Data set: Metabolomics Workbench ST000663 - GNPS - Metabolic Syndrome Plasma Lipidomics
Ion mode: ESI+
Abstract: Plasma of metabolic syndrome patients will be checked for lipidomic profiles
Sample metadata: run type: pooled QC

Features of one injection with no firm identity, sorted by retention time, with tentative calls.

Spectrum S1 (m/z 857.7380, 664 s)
165.0914;0.087 (C10H13O2+)
179.1126;0.008
429.3735;0.031 (C29H49O2+)
441.3725;0.124 (C30H49O2+)
443.3770;0.013
591.4346;0.029
601.5079;0.007
762.4972;0.008
810.5644;0.017
857.7496;1.000
Ion formula probably C58H97O4+.

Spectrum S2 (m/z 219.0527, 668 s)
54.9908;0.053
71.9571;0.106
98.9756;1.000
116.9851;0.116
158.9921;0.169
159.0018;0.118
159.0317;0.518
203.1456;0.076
Likely metal adduct ion.

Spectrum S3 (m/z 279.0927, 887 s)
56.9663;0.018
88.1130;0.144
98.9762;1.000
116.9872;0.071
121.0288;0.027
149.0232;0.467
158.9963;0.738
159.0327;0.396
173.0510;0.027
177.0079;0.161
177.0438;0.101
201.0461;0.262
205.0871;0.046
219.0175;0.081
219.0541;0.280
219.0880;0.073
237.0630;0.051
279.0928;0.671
The ion is C18H16OP+. Much of the strong signal is not assigned to this ion.

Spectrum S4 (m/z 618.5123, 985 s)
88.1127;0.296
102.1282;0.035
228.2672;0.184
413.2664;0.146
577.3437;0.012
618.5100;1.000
Low-mass fragments fit 102.1282 C6H16N+, 88.1127 C5H14N+.

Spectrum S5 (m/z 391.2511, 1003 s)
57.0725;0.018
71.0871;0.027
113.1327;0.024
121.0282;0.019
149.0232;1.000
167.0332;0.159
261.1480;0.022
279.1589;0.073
Ranked ion formulas (unconfirmed): C20H39O5S+ (70% of fragment height).

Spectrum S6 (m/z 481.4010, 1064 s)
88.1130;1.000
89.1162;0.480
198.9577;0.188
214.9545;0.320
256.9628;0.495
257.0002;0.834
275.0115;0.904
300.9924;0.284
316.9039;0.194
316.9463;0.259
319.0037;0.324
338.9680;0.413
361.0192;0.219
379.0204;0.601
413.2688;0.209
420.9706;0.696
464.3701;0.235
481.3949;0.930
Low-mass fragments fit 88.1130 C5H14N+.
